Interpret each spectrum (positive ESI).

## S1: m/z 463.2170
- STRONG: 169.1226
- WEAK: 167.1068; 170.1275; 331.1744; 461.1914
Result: Ion C21H35O11+, likely [M+H]+ of C21H34O11; structure open. Retention time: 1.9 min.
Assigned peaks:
  167.1068 C10H15O2+
  169.1226 C10H17O2+
  331.1744 C16H27O7+

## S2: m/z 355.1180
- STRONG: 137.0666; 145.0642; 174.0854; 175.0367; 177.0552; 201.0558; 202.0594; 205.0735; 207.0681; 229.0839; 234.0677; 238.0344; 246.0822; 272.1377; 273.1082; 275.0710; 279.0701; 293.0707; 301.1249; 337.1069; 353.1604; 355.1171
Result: Ion formula C20H19O6+; adduct and structure open. This scan alone may not settle the call. Much of the strong signal is not assigned to this ion. Retention time: 2.1 min.

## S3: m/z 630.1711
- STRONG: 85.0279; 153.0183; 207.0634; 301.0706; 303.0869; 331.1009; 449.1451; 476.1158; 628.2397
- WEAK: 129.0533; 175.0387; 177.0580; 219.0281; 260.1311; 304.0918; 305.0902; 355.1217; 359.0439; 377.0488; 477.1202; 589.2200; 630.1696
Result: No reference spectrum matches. No formula scored well. Small ions: 85.0279 C4H5O2+. Retention time: 2.8 min.

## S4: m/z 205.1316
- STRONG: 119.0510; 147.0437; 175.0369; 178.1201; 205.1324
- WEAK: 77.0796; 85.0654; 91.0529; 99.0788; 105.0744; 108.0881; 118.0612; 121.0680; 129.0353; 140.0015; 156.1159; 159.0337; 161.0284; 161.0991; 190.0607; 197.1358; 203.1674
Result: Ion formula C10H18N2NaO+; adduct and structure open. This scan alone may not settle the call. Retention time: 2.8 min.

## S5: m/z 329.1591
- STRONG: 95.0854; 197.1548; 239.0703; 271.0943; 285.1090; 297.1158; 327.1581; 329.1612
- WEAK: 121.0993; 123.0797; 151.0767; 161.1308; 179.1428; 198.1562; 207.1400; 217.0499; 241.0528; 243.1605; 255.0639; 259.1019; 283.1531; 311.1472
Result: Tentative composition C16H25O7+. This ion alone may not settle the call. Retention time: 3.0 min.

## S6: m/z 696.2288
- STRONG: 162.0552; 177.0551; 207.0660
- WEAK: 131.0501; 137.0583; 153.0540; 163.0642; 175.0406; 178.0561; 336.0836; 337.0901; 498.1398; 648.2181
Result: Tentative composition C35H38NO14+. Class: Cinnamic acids and derivatives. Retention time: 3.2 min.
Assigned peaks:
  153.0540 C8H9O3+
  162.0552 C9H8NO2+
  177.0551 C10H9O3+
  498.1398 C25H24NO10+

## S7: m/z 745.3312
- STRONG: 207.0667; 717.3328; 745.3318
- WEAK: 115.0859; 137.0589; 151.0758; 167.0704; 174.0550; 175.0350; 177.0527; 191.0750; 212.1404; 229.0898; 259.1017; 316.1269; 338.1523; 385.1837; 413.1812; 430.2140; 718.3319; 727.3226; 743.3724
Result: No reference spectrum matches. No formula scored well. Small ions: 167.0704 C9H11O3+, 151.0758 C9H11O2+, 115.0859 C5H11N2O+. Retention time: 3.5 min.

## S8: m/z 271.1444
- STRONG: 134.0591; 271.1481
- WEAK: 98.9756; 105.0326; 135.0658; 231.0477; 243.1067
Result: Ion C16H19N2O2+, likely [M+H]+ of C16H18N2O2; structure open. Retention time: 3.6 min.
Assigned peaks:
  105.0326 C7H5O+
  134.0591 C8H8NO+

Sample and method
Source: Citrus sinensis
Acquired on: maXis 4G
Preparation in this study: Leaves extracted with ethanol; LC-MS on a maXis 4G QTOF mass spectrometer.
Extract: ethanol
Method: maXis 4G LC-MS
Material: leaf
Project: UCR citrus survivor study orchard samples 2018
